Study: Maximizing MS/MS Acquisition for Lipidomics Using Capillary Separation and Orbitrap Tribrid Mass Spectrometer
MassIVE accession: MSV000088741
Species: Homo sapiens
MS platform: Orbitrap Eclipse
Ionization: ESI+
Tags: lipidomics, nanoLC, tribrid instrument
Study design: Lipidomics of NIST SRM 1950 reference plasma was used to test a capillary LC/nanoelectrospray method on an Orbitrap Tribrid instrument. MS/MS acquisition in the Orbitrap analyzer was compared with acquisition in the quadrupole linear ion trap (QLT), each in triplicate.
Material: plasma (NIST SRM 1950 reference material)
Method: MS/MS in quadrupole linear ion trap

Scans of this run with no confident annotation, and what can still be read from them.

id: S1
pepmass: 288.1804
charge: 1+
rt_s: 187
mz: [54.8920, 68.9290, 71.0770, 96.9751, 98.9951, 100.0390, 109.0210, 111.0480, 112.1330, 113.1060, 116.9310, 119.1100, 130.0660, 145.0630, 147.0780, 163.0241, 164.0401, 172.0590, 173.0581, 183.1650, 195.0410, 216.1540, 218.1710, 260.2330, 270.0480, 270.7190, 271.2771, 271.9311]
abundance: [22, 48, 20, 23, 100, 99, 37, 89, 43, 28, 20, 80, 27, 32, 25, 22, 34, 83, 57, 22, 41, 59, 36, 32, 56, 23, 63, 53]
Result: Best ion formula, uncertain: C14H26NO5+. Some main peaks are unassigned, so the spectrum may be mixed.

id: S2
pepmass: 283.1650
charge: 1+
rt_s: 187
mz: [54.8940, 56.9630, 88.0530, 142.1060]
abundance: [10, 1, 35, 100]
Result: Best ion formula, uncertain: C14H23N2O4+. A better scan would help confirm this. Some main peaks are unassigned, so the spectrum may be mixed.

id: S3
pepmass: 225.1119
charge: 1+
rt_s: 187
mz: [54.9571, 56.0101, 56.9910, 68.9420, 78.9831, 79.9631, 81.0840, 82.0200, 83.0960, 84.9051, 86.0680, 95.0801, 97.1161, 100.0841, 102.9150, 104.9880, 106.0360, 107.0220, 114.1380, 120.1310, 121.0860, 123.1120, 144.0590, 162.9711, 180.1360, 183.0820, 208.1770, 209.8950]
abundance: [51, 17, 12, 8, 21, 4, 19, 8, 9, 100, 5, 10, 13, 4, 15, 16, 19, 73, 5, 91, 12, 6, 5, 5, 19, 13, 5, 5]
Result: Ion formula C12H17O4+; adduct and structure open. A better scan would help confirm this. Some main peaks are unassigned, so the spectrum may be mixed.

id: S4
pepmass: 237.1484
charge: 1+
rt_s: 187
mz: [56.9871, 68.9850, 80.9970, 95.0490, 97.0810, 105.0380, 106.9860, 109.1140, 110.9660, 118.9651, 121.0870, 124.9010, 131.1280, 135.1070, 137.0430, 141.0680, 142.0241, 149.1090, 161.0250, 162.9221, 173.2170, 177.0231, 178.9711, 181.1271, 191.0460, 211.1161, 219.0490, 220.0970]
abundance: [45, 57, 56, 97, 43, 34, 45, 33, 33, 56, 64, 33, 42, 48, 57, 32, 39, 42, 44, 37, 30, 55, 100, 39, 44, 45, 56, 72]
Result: Best ion formula, uncertain: C14H21O3+. Some main peaks are unassigned, so the spectrum may be mixed.

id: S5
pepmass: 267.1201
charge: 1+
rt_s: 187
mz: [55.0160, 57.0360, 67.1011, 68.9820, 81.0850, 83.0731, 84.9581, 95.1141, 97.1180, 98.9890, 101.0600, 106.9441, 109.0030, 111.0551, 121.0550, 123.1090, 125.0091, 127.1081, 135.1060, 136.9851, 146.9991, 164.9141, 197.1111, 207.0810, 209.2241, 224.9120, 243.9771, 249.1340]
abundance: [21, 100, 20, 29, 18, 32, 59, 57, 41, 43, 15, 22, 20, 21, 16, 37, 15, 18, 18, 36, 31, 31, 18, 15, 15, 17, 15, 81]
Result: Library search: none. No confident formula.

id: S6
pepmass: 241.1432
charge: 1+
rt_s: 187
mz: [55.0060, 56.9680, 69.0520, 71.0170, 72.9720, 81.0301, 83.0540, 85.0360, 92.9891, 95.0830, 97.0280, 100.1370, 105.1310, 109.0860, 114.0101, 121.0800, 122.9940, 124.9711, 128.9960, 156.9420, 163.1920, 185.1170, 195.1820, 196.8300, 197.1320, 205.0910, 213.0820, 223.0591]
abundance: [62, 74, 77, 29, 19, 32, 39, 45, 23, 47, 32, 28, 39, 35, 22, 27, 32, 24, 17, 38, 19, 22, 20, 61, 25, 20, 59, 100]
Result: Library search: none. No confident formula.

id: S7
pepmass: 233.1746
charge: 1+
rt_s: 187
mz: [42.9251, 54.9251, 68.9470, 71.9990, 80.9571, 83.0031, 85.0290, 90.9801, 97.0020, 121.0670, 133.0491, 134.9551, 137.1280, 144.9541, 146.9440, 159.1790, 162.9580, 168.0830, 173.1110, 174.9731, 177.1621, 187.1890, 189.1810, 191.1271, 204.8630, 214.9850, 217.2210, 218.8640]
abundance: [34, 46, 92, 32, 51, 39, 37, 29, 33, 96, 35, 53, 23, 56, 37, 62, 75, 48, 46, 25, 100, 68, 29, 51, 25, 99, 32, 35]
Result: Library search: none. No confident formula. Mass differences fit C3H6 to 191.1271.

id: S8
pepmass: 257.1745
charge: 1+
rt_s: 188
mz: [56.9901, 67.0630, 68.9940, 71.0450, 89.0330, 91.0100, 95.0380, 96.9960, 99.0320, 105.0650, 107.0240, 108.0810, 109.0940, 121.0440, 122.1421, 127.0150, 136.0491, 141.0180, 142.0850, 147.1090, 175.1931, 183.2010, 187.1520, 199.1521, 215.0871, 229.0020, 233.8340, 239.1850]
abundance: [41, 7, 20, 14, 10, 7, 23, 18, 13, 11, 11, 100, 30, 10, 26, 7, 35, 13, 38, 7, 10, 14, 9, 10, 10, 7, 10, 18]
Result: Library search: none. No confident formula.
